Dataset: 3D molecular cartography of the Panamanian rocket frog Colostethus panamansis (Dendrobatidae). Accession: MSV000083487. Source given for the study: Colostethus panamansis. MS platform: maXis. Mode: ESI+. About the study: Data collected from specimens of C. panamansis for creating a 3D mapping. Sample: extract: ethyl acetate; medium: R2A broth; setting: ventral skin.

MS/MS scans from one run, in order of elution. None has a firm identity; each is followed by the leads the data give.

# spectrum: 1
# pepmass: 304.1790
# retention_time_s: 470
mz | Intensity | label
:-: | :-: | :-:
245.129 | 100 | C14H17N2O2+ (CH5N3 lost)
217.135 | 55 | C13H17N2O+ (C2H5N3O lost)
304.178 | 28 | C15H22N5O2+ precursor
200.107 | 23 | C13H14NO+
98.060 | 19 | C5H8NO+
175.088 | 19 | C10H11N2O+
246.130 | 18 | 
172.115 | 10 | 
287.155 | 9 | 
218.141 | 9 | 
ID: [M+H]+ of C15H21N5O2; probably N=C(N)NCCCC1NC(=O)C(Cc2ccccc2)NC1=O or a near isomer. Likely class: Carboxylic acids and derivatives.
Ranked candidates for C15H21N5O2 [M+H]+: N=C(N)NCCCC1NC(=O)C(Cc2ccccc2)NC1=O: 0.77; something else: 0.23

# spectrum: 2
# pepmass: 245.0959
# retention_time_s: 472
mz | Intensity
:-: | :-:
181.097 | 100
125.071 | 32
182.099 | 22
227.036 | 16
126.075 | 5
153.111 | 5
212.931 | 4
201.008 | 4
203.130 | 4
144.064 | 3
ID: Ranked ion formulas (unconfirmed): C10H17N2O3S+ 0.21. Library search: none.

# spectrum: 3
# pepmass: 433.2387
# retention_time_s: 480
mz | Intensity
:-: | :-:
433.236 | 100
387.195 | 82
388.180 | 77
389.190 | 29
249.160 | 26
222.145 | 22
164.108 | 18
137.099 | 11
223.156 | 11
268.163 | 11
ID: Neutral losses: C2H7N to 388.180, C2H6O to 387.195. No formula scored well. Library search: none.

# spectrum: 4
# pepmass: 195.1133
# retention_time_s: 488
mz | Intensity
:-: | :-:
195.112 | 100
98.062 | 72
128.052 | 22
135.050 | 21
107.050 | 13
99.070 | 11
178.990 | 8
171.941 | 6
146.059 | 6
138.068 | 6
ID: The ion is C10H15N2O2+. A better scan would help confirm this. Some main peaks are unassigned, so the spectrum may be mixed.

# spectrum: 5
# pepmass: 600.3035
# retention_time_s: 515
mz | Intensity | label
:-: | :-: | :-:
263.139 | 100 | C14H19N2O3+
209.130 | 67 | C11H17N2O2+
153.141 | 57 | 
338.171 | 39 | 
181.132 | 39 | 
264.139 | 20 | 
339.172 | 12 | 
275.140 | 12 | 
210.131 | 10 | 
281.040 | 9 | 
ID: C30H42N5O8+; most likely C30H41N5O8 as [M+H]+. No structure assigned. A better scan would help confirm this.

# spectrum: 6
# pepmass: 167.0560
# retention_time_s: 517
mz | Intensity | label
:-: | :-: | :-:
151.022 | 100 | C4H7O6+ (CH4 lost)
133.013 | 46 | C4H5O5+ (CH6O lost)
149.043 | 21 | C5H9O5+ (H2O lost)
152.023 | 17 | 
151.056 | 14 | 
ID: Ion formula probably C5H11O6+. A better scan would help confirm this.

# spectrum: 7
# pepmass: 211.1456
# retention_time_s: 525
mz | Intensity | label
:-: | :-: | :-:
211.145 | 100 | C11H19N2O2+ precursor
114.091 | 80 | C6H12NO+ (C5H7NO lost)
138.128 | 42 | C9H16N+ (C2H3NO2 lost)
183.151 | 42 | C10H19N2O+ (CO lost)
154.072 | 34 | 
166.123 | 21 | C10H16NO+ (CH3NO lost)
139.124 | 13 | C8H15N2+ (C3H4O2 lost)
127.089 | 8 | 
137.071 | 8 | C7H9N2O+ (C4H10O lost)
195.094 | 7 | 
ID: Tentatively Cyclo(proline-leucine), CC(C)CC1NC(=O)C2CCCN2C1=O or a related isomer (C11H18N2O2, [M+H]+). Likely class: Carboxylic acids and derivatives.
Ranked candidates for C11H18N2O2 [M+H]+: Cyclo(proline-leucine), CC(C)CC1NC(=O)C2CCCN2C1=O: 0.56; something else: 0.44

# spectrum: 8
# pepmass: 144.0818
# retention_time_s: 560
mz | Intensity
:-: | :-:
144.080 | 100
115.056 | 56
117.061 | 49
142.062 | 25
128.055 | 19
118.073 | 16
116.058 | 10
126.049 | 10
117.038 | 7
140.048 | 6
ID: Ion formula probably C10H10N+. A better scan would help confirm this.

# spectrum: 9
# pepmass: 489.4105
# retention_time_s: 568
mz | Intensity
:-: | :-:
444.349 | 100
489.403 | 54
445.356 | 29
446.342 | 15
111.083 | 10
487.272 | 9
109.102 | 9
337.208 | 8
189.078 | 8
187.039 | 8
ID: Neutral losses: C2H7N to 444.349. By mass alone: 109.102 C8H13+. No formula scored well. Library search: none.

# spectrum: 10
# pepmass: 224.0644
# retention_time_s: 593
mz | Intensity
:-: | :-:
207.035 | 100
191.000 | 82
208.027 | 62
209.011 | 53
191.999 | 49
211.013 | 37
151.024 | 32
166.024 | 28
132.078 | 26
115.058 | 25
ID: Reads as metal adduct ion.

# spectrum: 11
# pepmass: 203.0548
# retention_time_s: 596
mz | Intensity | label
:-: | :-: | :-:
186.049 | 100 | 
185.042 | 75 | C12H9S+ (H2O lost)
125.005 | 18 | C6H5OS+ (C6H6 lost)
203.054 | 14 | C12H11OS+ precursor
187.043 | 8 | 
184.032 | 8 | 
109.012 | 5 | C6H5S+ (C6H6O lost)
153.074 | 5 | 
187.075 | 5 | 
97.011 | 4 | C5H5S+
ID: Tentatively Diphenylsulfoxide, [O-][S+](c1ccccc1)c1ccccc1 (C12H10OS, [M+H]+).
Ranked candidates for C12H10OS [M+H]+: Diphenylsulfoxide, [O-][S+](c1ccccc1)c1ccccc1: 0.67; something else: 0.33

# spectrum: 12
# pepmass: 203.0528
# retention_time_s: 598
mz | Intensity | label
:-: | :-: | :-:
185.041 | 100 | C12H9S+ (H2O lost)
186.049 | 84 | 
109.012 | 16 | C6H5S+ (C6H6O lost)
187.057 | 12 | 
141.947 | 11 | 
146.066 | 11 | 
132.964 | 10 | 
95.033 | 8 | 
126.007 | 7 | 
96.018 | 7 | 
ID: Tentatively Diphenylsulfoxide, [O-][S+](c1ccccc1)c1ccccc1 or a related isomer (C12H10OS, [M+H]+). Likely class: Benzene and substituted derivatives.
Ranked candidates for C12H10OS [M+H]+: Diphenylsulfoxide, [O-][S+](c1ccccc1)c1ccccc1: 0.37; something else: 0.63

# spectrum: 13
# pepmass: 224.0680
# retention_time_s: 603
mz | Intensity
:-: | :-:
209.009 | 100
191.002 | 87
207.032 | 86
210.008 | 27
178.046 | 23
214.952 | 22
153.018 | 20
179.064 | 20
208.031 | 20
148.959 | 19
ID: No formula scored well. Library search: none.

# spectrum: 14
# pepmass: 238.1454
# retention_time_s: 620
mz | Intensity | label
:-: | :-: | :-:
178.122 | 100 | C11H16NO+ (C2H4O2 lost)
179.126 | 26 | 
136.112 | 20 | C9H14N+
238.145 | 15 | C13H20NO3+ precursor
148.082 | 15 | 
135.105 | 11 | 
150.126 | 11 | C10H16N+ (C3H4O3 lost)
109.066 | 11 | C7H9O+
95.089 | 8 | 
220.090 | 7 | 
ID: C13H20NO3+; most likely C13H19NO3 as [M+H]+. No structure assigned.

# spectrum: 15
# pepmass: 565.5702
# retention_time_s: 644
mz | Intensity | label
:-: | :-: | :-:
282.279 | 100 | C18H36NO+
310.313 | 64 | C20H40NO+
283.282 | 29 | 
327.338 | 23 | C20H43N2O+
309.329 | 19 | C20H41N2+
299.305 | 15 | C18H39N2O+
281.293 | 11 | C18H37N2+
311.320 | 11 | 
459.005 | 10 | 
282.344 | 10 | 
ID: Tentatively N-[2-(hexadecanoylamino)ethyl]octadecanamide, CCCCCCCCCCCCCCCCCC(=O)NCCNC(=O)CCCCCCCCCCCCCCC or a related isomer (C36H72N2O2, [M+H]+). A better scan would help confirm this.
Ranked candidates for C36H72N2O2 [M+H]+: N-[2-(hexadecanoylamino)ethyl]octadecanamide, CCCCCCCCCCCCCCCCCC(=O)NCCNC(=O)CCCCCCCCCCCCCCC: 0.67; something else: 0.33
